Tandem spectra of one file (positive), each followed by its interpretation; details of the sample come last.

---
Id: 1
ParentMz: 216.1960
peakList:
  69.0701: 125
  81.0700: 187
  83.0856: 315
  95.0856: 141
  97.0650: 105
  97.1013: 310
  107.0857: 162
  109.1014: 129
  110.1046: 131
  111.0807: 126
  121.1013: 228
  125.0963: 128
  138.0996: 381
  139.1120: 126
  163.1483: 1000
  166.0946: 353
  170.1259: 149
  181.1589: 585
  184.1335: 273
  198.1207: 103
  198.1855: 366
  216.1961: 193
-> Likely formula C12H25NO2 ([M+H]+, ion C12H26NO2+). Confidence 0.84. Elutes at 14.9 min.
Chance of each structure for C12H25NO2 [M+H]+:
  0.16 12-hydroxydodecanamide, NC(=O)CCCCCCCCCCCO
  0.04 12-Aminododecanoic acid, NCCCCCCCCCCCC(=O)O
  0.80 other
Annotated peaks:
  69.0701 = C5H9+ (loss of C7H17NO2)
  81.0700 = C6H9+ (loss of C6H17NO2)
  83.0856 = C6H11+ (loss of C6H15NO2)
  95.0856 = C7H11+ (loss of C5H15NO2)
  97.0650 = C6H9O+ (loss of C6H17NO)
  97.1013 = C7H13+ (loss of C5H13NO2)
  107.0857 = C8H11+ (loss of C4H15NO2)
  109.1014 = C8H13+ (loss of C4H13NO2)
  111.0807 = C7H11O+ (loss of C5H15NO)
  121.1013 = C9H13+ (loss of C3H13NO2)
  139.1120 = C9H15O+ (loss of C3H11NO)
  163.1483 = C12H19+ (loss of 2 H2O + NH3)
  181.1589 = C12H21O+ (loss of H2O + NH3)
  198.1855 = C12H24NO+ (loss of H2O)
  216.1961 = precursor

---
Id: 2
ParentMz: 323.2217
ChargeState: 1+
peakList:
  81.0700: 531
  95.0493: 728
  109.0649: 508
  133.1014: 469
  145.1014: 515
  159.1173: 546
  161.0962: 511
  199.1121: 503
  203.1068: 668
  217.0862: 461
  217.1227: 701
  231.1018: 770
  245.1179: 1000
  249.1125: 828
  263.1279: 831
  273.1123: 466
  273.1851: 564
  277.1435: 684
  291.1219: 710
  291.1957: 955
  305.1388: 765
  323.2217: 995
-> Best ion formula, uncertain: C19H31O4+. Elutes at 15.0 min.

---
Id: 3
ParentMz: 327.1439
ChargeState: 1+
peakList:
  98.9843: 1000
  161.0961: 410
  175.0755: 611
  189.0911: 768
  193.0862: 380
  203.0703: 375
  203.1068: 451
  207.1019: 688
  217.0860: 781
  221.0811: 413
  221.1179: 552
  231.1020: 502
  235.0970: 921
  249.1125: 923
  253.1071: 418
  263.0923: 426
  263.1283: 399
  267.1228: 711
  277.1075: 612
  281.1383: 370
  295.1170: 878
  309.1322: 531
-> Likely formula C16H22O7 ([M+H]+, ion C16H23O7+). Confidence 0.86. Elutes at 15.0 min.
Annotated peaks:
  161.0961 = C11H13O+ (loss of C5H10O6)
  175.0755 = C11H11O2+ (loss of C5H12O5)
  189.0911 = C12H13O2+ (loss of C4H10O5)
  193.0862 = C11H13O3+ (loss of C5H10O4)
  203.1068 = C13H15O2+ (loss of C3H8O5)
  207.1019 = C12H15O3+ (loss of C4H8O4)
  217.0860 = C13H13O3+ (loss of C3H10O4)
  221.0811 = C12H13O4+ (loss of C4H10O3)
  221.1179 = C13H17O3+ (loss of C3H6O4)
  231.1020 = C14H15O3+ (loss of C2H8O4)
  235.0970 = C13H15O4+ (loss of C3H8O3)
  249.1125 = C14H17O4+ (loss of C2H6O3)
  253.1071 = C13H17O5+ (loss of C3H6O2)
  263.0923 = C14H15O5+ (loss of C2H8O2)
  263.1283 = C15H19O4+ (loss of CH2O2 + H2O)
  267.1228 = C14H19O5+ (loss of C2H4O2)
  277.1075 = C15H17O5+ (loss of CH6O2)
  281.1383 = C15H21O5+ (loss of CH2O2)
  295.1170 = C15H19O6+ (loss of CH4O)

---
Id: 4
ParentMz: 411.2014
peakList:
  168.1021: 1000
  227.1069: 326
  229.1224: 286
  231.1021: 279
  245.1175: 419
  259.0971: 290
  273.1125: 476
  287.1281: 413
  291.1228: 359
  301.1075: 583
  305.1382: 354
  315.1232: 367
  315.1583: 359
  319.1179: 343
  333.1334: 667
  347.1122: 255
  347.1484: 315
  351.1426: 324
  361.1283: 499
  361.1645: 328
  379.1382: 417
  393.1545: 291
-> Likely formula C21H30O8 ([M+H]+, ion C21H31O8+). Elutes at 15.1 min.

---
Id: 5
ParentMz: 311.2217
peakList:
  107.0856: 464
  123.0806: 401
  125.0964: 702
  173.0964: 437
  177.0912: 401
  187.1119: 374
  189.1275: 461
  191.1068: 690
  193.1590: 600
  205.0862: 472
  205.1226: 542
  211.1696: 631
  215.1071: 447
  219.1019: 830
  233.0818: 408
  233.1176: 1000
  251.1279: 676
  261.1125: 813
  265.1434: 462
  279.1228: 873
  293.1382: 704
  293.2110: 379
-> Best ion formula, uncertain: C18H31O4+. Some main peaks are unassigned, so the spectrum may be mixed. Elutes at 15.1 min.

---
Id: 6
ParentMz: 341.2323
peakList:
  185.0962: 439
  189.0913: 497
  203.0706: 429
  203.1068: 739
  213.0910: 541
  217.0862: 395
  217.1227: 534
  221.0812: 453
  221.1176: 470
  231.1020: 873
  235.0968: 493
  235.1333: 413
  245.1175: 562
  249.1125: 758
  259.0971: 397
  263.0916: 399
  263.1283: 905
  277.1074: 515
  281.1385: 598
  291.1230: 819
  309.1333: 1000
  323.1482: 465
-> Best ion formula, uncertain: C19H33O5+. This ion alone may not settle the call. Some main peaks are unassigned, so the spectrum may be mixed. Elutes at 15.1 min.

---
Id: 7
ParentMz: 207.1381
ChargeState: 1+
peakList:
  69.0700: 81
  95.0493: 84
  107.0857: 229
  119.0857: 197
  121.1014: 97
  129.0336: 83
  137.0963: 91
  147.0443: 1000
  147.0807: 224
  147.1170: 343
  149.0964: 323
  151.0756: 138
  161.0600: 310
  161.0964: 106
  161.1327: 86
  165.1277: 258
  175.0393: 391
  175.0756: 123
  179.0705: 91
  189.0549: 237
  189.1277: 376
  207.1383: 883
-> The ion is C13H19O2+. This scan alone may not settle the call. Confidence 0.96. Elutes at 15.1 min.
Chance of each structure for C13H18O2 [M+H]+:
  0.07 3,5,5-trimethyl-4-[(E)-3-oxobut-1-enyl]cyclohex-2-en-1-one, CC(=O)C=CC1C(C)=CC(=O)CC1(C)C
  0.03 4-Oxo-b-ionone, CC(=O)C=CC1=C(C)C(=O)CCC1(C)C
  0.90 other
Annotated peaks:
  69.0700 = C5H9+ (loss of C8H10O2)
  95.0493 = C6H7O+ (loss of C7H12O)
  107.0857 = C8H11+ (loss of C5H8O2)
  119.0857 = C9H11+ (loss of C4H8O2)
  121.1014 = C9H13+ (loss of C4H6O2)
  137.0963 = C9H13O+ (loss of C4H6O)
  147.0807 = C10H11O+ (loss of C3H8O)
  147.1170 = C11H15+ (loss of C2H4O2)
  149.0964 = C10H13O+ (loss of C3H6O)
  151.0756 = C9H11O2+ (loss of C4H8)
  161.0964 = C11H13O+ (loss of C2H6O)
  161.1327 = C12H17+ (loss of CH2O2)
  165.1277 = C11H17O+ (loss of C2H2O)
  189.1277 = C13H17O+ (loss of H2O)
  207.1383 = precursor

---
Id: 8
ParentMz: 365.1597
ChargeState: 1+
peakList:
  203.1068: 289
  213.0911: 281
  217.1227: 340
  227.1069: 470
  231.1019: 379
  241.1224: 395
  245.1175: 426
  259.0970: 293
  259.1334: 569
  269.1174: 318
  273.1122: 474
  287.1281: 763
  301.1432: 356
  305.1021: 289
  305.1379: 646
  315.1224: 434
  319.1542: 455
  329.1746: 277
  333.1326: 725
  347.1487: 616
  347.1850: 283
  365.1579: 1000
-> Likely formula C19H24O7 ([M+H]+, ion C19H25O7+). Confidence 0.87. Elutes at 15.2 min.
Annotated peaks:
  203.1068 = C13H15O2+ (loss of C6H10O5)
  213.0911 = C14H13O2+ (loss of C5H12O5)
  217.1227 = C14H17O2+ (loss of C5H8O5)
  227.1069 = C15H15O2+ (loss of C4H10O5)
  231.1019 = C14H15O3+ (loss of C5H10O4)
  241.1224 = C16H17O2+ (loss of C3H8O5)
  245.1175 = C15H17O3+ (loss of C4H8O4)
  259.0970 = C15H15O4+ (loss of C4H10O3)
  259.1334 = C16H19O3+ (loss of C3H6O4)
  269.1174 = C17H17O3+ (loss of C2H8O4)
  273.1122 = C16H17O4+ (loss of C3H8O3)
  287.1281 = C17H19O4+ (loss of C2H6O3)
  301.1432 = C18H21O4+ (loss of CH2O2 + H2O)
  305.1021 = C16H17O6+ (loss of C3H8O)
  305.1379 = C17H21O5+ (loss of C2H4O2)
  315.1224 = C18H19O5+ (loss of CH6O2)
  319.1542 = C18H23O5+ (loss of CH2O2)
  347.1487 = C19H23O6+ (loss of H2O)
  365.1579 = precursor

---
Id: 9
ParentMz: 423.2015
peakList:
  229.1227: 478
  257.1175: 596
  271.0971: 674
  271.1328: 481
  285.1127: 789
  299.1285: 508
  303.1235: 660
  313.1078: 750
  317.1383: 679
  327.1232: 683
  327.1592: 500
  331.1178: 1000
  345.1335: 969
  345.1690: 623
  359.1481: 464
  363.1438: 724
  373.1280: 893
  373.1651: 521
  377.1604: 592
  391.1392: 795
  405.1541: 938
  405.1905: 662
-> Likely formula C22H30O8 ([M+H]+, ion C22H31O8+). Confidence 0.92. Elutes at 15.2 min.
Annotated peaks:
  229.1227 = C15H17O2+ (loss of C7H14O6)
  257.1175 = C16H17O3+ (loss of C6H14O5)
  271.1328 = C17H19O3+ (loss of C5H12O5)
  303.1235 = C17H19O5+ (loss of C5H12O3)
  317.1383 = C18H21O5+ (loss of C4H10O3)
  327.1232 = C19H19O5+ (loss of C3H12O3)
  327.1592 = C20H23O4+ (loss of C2H8O4)
  345.1335 = C19H21O6+ (loss of C3H10O2)
  345.1690 = C20H25O5+ (loss of C2H6O3)
  363.1438 = C19H23O7+ (loss of C3H8O)
  373.1651 = C21H25O6+ (loss of CH6O2)
  377.1604 = C20H25O7+ (loss of C2H6O)
  405.1905 = C22H29O7+ (loss of H2O)

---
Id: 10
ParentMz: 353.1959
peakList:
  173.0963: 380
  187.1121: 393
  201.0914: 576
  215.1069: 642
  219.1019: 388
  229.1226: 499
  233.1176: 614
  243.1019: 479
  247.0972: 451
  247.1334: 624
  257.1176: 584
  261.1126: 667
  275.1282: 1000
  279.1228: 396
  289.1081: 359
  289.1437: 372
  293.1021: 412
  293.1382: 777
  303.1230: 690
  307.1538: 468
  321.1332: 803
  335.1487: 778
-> Best ion formula, uncertain: C19H29O6+. Confidence 0.85. Elutes at 15.2 min.
Annotated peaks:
  173.0963 = C12H13O+ (loss of C7H16O5)
  187.1121 = C13H15O+ (loss of C6H14O5)
  219.1019 = C13H15O3+ (loss of C6H14O3)
  233.1176 = C14H17O3+ (loss of C5H12O3)
  247.1334 = C15H19O3+ (loss of C4H10O3)
  257.1176 = C16H17O3+ (loss of C3H12O3)
  275.1282 = C16H19O4+ (loss of C3H10O2)
  279.1228 = C15H19O5+ (loss of C4H10O)
  289.1437 = C17H21O4+ (loss of C2H8O2)
  293.1382 = C16H21O5+ (loss of C3H8O)
  307.1538 = C17H23O5+ (loss of C2H6O)

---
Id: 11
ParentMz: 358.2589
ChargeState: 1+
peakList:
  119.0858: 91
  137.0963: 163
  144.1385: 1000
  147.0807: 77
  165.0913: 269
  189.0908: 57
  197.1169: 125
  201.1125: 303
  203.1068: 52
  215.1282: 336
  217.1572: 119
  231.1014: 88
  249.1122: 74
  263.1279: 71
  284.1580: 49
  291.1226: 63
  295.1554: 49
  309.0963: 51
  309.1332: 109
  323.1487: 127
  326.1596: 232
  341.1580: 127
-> Ranked ion formulas (unconfirmed): C19H36NO5+ 0.62. If right, neutral C19H35NO5, [M+H]+. Under C19H36NO5+: peaks explained: 215.1282 C11H19O4+, 201.1125 C10H17O4+, 197.1169 C11H17O3+, 189.0908 C12H13O2+, 165.0913 C10H13O2+, 147.0807 C10H11O+, 144.1385 C8H18NO+, 137.0963 C9H13O+, 119.0858 C9H11+. Elutes at 15.2 min.

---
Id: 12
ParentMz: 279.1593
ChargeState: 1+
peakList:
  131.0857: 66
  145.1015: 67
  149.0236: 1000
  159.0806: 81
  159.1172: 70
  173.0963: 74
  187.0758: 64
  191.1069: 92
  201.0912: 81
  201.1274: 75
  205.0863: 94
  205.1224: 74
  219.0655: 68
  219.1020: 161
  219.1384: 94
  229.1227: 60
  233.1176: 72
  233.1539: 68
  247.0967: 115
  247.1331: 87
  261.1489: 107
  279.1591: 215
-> Likely formula C16H22O4 ([M+H]+, ion C16H23O4+). Confidence 1.00. Elutes at 15.2 min.
Chance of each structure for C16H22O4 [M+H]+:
  0.30 Dibutyl phthalate, CCCCOC(=O)c1ccccc1C(=O)OCCCC
  0.06 Diisobutyl phthalate, CC(C)COC(=O)c1ccccc1C(=O)OCC(C)C
  0.64 other
Annotated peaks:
  131.0857 = C10H11+ (loss of C6H12O4)
  145.1015 = C11H13+ (loss of C5H10O4)
  149.0236 = C8H5O3+ (loss of C8H18O)
  159.0806 = C11H11O+ (loss of C5H12O3)
  159.1172 = C12H15+ (loss of C4H8O4)
  173.0963 = C12H13O+ (loss of C4H10O3)
  191.1069 = C12H15O2+ (loss of C4H8O2)
  201.0912 = C13H13O2+ (loss of C3H10O2)
  201.1274 = C14H17O+ (loss of C2H6O3)
  205.0863 = C12H13O3+ (loss of C4H10O)
  205.1224 = C13H17O2+ (loss of C3H6O2)
  219.1020 = C13H15O3+ (loss of C3H8O)
  219.1384 = C14H19O2+ (loss of C2H4O2)
  229.1227 = C15H17O2+ (loss of CH6O2)
  233.1176 = C14H17O3+ (loss of C2H6O)
  233.1539 = C15H21O2+ (loss of CH2O2)
  247.1331 = C15H19O3+ (loss of CH4O)
  261.1489 = C16H21O3+ (loss of H2O)
  279.1591 = precursor

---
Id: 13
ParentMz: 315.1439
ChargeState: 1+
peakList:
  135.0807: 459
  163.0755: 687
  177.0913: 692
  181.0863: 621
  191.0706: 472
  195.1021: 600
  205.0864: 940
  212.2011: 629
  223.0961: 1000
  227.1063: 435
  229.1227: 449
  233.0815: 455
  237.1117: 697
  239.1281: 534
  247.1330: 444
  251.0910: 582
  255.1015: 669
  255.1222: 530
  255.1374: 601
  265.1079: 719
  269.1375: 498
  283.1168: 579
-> Likely formula C15H22O7 ([M+H]+, ion C15H23O7+). Confidence 0.83. Elutes at 15.2 min.
Annotated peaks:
  135.0807 = C9H11O+ (loss of C6H12O6)
  163.0755 = C10H11O2+ (loss of C5H12O5)
  177.0913 = C11H13O2+ (loss of C4H10O5)
  181.0863 = C10H13O3+ (loss of C5H10O4)
  195.1021 = C11H15O3+ (loss of C4H8O4)
  205.0864 = C12H13O3+ (loss of C3H10O4)
  223.0961 = C12H15O4+ (loss of C3H8O3)
  233.0815 = C13H13O4+ (loss of C2H10O3)
  237.1117 = C13H17O4+ (loss of C2H6O3)
  239.1281 = C13H19O4+ (loss of C2H4O3)
  251.0910 = C13H15O5+ (loss of C2H8O2)
  255.1222 = C13H19O5+ (loss of C2H4O2)
  265.1079 = C14H17O5+ (loss of CH6O2)

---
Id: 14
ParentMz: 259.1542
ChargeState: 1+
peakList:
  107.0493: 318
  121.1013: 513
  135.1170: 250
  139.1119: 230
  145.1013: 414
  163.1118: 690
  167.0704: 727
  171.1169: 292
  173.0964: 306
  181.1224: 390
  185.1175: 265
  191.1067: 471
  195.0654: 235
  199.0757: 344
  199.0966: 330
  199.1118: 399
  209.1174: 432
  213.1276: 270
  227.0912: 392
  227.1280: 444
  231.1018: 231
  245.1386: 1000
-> Likely formula C13H22O5 ([M+H]+, ion C13H23O5+). Confidence 0.87. Elutes at 15.2 min.
Annotated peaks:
  107.0493 = C7H7O+ (loss of C6H16O4)
  121.1013 = C9H13+ (loss of C4H10O5)
  135.1170 = C10H15+ (loss of C3H8O5)
  139.1119 = C9H15O+ (loss of C4H8O4)
  145.1013 = C11H13+ (loss of C2H10O5)
  163.1118 = C11H15O+ (loss of C2H8O4)
  173.0964 = C12H13O+ (loss of CH10O4)
  181.1224 = C11H17O2+ (loss of C2H6O3)
  185.1175 = C10H17O3+ (loss of C3H6O2)
  191.1067 = C12H15O2+ (loss of CH8O3)
  199.0966 = C10H15O4+ (loss of C3H8O)
  209.1174 = C12H17O3+ (loss of CH6O2)
  227.1280 = C12H19O4+ (loss of CH4O)
  245.1386 = C12H21O5+ (loss of CH2)

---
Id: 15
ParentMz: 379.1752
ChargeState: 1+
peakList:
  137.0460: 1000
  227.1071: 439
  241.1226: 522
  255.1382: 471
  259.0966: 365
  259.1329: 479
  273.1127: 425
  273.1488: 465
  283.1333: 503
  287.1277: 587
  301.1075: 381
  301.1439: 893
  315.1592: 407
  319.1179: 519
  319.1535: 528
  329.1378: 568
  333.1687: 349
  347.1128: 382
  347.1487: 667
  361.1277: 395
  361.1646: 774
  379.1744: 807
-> Likely formula C20H26O7 ([M+H]+, ion C20H27O7+). Confidence 0.92. Elutes at 15.3 min.
Chance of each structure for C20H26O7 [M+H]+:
  0.18 COC(=O)CC1OC(=O)C=C2C3(C)CCCC(C)(C(C)=O)C3C(O)C3OC213
  0.82 other
Annotated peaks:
  227.1071 = C15H15O2+ (loss of C5H12O5)
  241.1226 = C16H17O2+ (loss of C4H10O5)
  255.1382 = C17H19O2+ (loss of C3H8O5)
  259.0966 = C15H15O4+ (loss of C5H12O3)
  259.1329 = C16H19O3+ (loss of C4H8O4)
  273.1127 = C16H17O4+ (loss of C4H10O3)
  273.1488 = C17H21O3+ (loss of C3H6O4)
  283.1333 = C18H19O3+ (loss of C2H8O4)
  287.1277 = C17H19O4+ (loss of C3H8O3)
  301.1075 = C17H17O5+ (loss of C3H10O2)
  301.1439 = C18H21O4+ (loss of C2H6O3)
  315.1592 = C19H23O4+ (loss of CH2O2 + H2O)
  319.1179 = C17H19O6+ (loss of C3H8O)
  319.1535 = C18H23O5+ (loss of C2H4O2)
  329.1378 = C19H21O5+ (loss of CH6O2)
  347.1487 = C19H23O6+ (loss of CH4O)
  361.1646 = C20H25O6+ (loss of H2O)
  379.1744 = precursor

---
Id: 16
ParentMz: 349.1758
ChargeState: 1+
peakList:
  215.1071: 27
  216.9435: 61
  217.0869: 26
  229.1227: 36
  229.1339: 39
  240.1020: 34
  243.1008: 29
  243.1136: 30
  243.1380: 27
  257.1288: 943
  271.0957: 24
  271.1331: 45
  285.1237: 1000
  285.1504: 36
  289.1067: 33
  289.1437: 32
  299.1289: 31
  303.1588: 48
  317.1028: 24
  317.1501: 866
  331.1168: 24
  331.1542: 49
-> Best ion formula, uncertain: C18H25N2O5+. Confidence 0.68. Elutes at 15.3 min.
Annotated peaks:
  257.1288 = C15H17N2O2+ (loss of C3H8O3)
  271.1331 = C17H19O3+ (loss of CH6N2O2)
  285.1237 = C16H17N2O3+ (loss of C2H8O2)
  317.1501 = C17H21N2O4+ (loss of CH4O)

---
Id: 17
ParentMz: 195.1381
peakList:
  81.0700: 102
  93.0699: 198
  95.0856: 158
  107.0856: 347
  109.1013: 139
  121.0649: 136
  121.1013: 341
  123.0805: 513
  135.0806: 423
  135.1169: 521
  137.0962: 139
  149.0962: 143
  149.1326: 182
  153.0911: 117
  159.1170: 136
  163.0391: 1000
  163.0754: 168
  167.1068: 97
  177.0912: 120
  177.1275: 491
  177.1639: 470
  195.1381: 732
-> The ion is C12H19O2+. Confidence 1.00. Elutes at 15.3 min.
Annotated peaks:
  81.0700 = C6H9+ (loss of C6H10O2)
  93.0699 = C7H9+ (loss of C5H10O2)
  95.0856 = C7H11+ (loss of C5H8O2)
  107.0856 = C8H11+ (loss of C4H8O2)
  109.1013 = C8H13+ (loss of C4H6O2)
  121.0649 = C8H9O+ (loss of C4H10O)
  121.1013 = C9H13+ (loss of C3H6O2)
  123.0805 = C8H11O+ (loss of C4H8O)
  135.0806 = C9H11O+ (loss of C3H8O)
  135.1169 = C10H15+ (loss of C2H4O2)
  137.0962 = C9H13O+ (loss of C3H6O)
  149.0962 = C10H13O+ (loss of C2H6O)
  149.1326 = C11H17+ (loss of CH2O2)
  153.0911 = C9H13O2+ (loss of C3H6)
  159.1170 = C12H15+ (loss of 2 H2O)
  167.1068 = C10H15O2+ (loss of C2H4)
  177.1275 = C12H17O+ (loss of H2O)
  195.1381 = precursor

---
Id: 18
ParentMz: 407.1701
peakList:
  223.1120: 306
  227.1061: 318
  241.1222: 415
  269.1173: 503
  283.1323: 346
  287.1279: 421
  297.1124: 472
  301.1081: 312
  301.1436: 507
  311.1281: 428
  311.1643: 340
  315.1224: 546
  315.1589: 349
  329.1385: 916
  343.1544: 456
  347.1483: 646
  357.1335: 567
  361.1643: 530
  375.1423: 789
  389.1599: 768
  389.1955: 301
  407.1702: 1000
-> Likely formula C21H26O8 ([M+H]+, ion C21H27O8+). Confidence 0.83. Elutes at 15.3 min.
Annotated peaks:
  223.1120 = C16H15O+ (loss of C5H12O7)
  227.1061 = C15H15O2+ (loss of C6H12O6)
  241.1222 = C16H17O2+ (loss of C5H10O6)
  269.1173 = C17H17O3+ (loss of C4H10O5)
  283.1323 = C18H19O3+ (loss of C3H8O5)
  287.1279 = C17H19O4+ (loss of C4H8O4)
  297.1124 = C18H17O4+ (loss of C3H10O4)
  301.1081 = C17H17O5+ (loss of C4H10O3)
  301.1436 = C18H21O4+ (loss of C3H6O4)
  311.1281 = C19H19O4+ (loss of C2H8O4)
  311.1643 = C20H23O3+ (loss of CH4O5)
  315.1224 = C18H19O5+ (loss of C3H8O3)
  315.1589 = C19H23O4+ (loss of C2H4O4)
  329.1385 = C19H21O5+ (loss of C2H6O3)
  343.1544 = C20H23O5+ (loss of CH2O2 + H2O)
  347.1483 = C19H23O6+ (loss of C2H4O2)
  357.1335 = C20H21O6+ (loss of CH6O2)
  361.1643 = C20H25O6+ (loss of CH2O2)
  389.1599 = C21H25O7+ (loss of H2O)
  407.1702 = precursor

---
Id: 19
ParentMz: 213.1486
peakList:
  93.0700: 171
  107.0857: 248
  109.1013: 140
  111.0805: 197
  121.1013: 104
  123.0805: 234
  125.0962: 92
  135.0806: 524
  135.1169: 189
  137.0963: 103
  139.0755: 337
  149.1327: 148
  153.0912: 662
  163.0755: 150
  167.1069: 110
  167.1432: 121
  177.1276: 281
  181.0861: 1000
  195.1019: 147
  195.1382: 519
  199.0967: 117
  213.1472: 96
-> Likely formula C12H20O3 ([M+H]+, ion C12H21O3+). Confidence 0.90. Elutes at 15.4 min.
Annotated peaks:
  93.0700 = C7H9+ (loss of C5H12O3)
  107.0857 = C8H11+ (loss of C4H10O3)
  109.1013 = C8H13+ (loss of C4H8O3)
  111.0805 = C7H11O+ (loss of C5H10O2)
  121.1013 = C9H13+ (loss of C3H8O3)
  123.0805 = C8H11O+ (loss of C4H10O2)
  125.0962 = C8H13O+ (loss of C4H8O2)
  135.0806 = C9H11O+ (loss of C3H10O2)
  135.1169 = C10H15+ (loss of C2H6O3)
  137.0963 = C9H13O+ (loss of C3H8O2)
  139.0755 = C8H11O2+ (loss of C4H10O)
  149.1327 = C11H17+ (loss of CH2O2 + H2O)
  153.0912 = C9H13O2+ (loss of C3H8O)
  167.1069 = C10H15O2+ (loss of C2H6O)
  167.1432 = C11H19O+ (loss of CH2O2)
  177.1276 = C12H17O+ (loss of 2 H2O)
  195.1382 = C12H19O2+ (loss of H2O)
  213.1472 = precursor

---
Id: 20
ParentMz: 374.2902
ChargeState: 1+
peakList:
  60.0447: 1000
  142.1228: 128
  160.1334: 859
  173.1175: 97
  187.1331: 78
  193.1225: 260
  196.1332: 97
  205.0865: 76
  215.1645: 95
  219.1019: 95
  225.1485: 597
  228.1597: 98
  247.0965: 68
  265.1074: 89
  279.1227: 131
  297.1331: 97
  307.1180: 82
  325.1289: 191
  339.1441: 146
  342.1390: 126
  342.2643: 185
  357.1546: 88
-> Likely formula C20H39NO5 ([M+H]+, ion C20H40NO5+). Confidence 0.73. Elutes at 15.4 min.
Annotated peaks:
  60.0447 = C2H6NO+
  142.1228 = C8H16NO+
  160.1334 = C8H18NO2+
  173.1175 = C9H17O3+
  187.1331 = C10H19O3+ (loss of C10H21NO2)
  193.1225 = C12H17O2+ (loss of C8H23NO3)
  196.1332 = C11H18NO2+ (loss of C9H22O3)
  215.1645 = C12H23O3+ (loss of C8H17NO2)
  228.1597 = C12H22NO3+ (loss of C8H18O2)
  342.2643 = C19H36NO4+ (loss of CH4O)

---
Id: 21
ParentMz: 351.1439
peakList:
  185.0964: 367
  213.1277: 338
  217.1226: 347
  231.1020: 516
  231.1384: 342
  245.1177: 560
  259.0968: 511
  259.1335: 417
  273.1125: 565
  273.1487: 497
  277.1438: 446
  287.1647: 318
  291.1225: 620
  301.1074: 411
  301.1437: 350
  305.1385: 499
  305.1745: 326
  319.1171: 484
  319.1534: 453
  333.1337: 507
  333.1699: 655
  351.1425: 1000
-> Likely formula C18H22O7 ([M+H]+, ion C18H23O7+). Confidence 0.86. Elutes at 15.4 min.
Annotated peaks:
  185.0964 = C13H13O+ (loss of C5H10O6)
  213.1277 = C15H17O+ (loss of C3H6O6)
  217.1226 = C14H17O2+ (loss of C4H6O5)
  231.1020 = C14H15O3+ (loss of C4H8O4)
  231.1384 = C15H19O2+ (loss of C3H4O5)
  245.1177 = C15H17O3+ (loss of C3H6O4)
  259.0968 = C15H15O4+ (loss of C3H8O3)
  259.1335 = C16H19O3+ (loss of C2H4O4)
  273.1125 = C16H17O4+ (loss of C2H6O3)
  273.1487 = C17H21O3+ (loss of CH2O4)
  277.1438 = C16H21O4+ (loss of C2H2O3)
  291.1225 = C16H19O5+ (loss of C2H4O2)
  301.1074 = C17H17O5+ (loss of CH6O2)
  305.1385 = C17H21O5+ (loss of CH2O2)
  319.1171 = C17H19O6+ (loss of CH4O)
  333.1337 = C18H21O6+ (loss of H2O)
  351.1425 = precursor

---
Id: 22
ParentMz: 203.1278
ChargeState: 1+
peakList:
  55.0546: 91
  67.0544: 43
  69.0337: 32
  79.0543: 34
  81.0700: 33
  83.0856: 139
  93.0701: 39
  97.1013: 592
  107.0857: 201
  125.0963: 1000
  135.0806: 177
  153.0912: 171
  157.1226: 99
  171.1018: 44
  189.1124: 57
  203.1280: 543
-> Tentatively COC(=O)CCCCCCCC(=O)O or a related isomer (C10H18O4, [M+H]+). Confidence 0.52. Elutes at 15.4 min.
Chance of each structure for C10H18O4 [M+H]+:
  0.39 COC(=O)CCCCCCCC(=O)O
  0.09 Sebacic acid, O=C(O)CCCCCCCCC(=O)O
  0.52 other
Annotated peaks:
  55.0546 = C4H7+ (loss of C6H12O4)
  67.0544 = C5H7+ (loss of C5H12O4)
  83.0856 = C6H11+ (loss of C4H8O4)
  97.1013 = C7H13+ (loss of C3H6O4)
  107.0857 = C8H11+ (loss of C2H8O4)
  125.0963 = C8H13O+ (loss of C2H6O3)
  135.0806 = C9H11O+ (loss of CH8O3)
  153.0912 = C9H13O2+ (loss of CH6O2)
  157.1226 = C9H17O2+ (loss of CH2O2)
  171.1018 = C9H15O3+ (loss of CH4O)
  189.1124 = C9H17O4+ (loss of CH2)
  203.1280 = precursor

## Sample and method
Source given for the study: environmental samples
Extract: PPL solid-phase extraction
Material: algae extract 45% in marine DOM
Method: laboratory 24
Study: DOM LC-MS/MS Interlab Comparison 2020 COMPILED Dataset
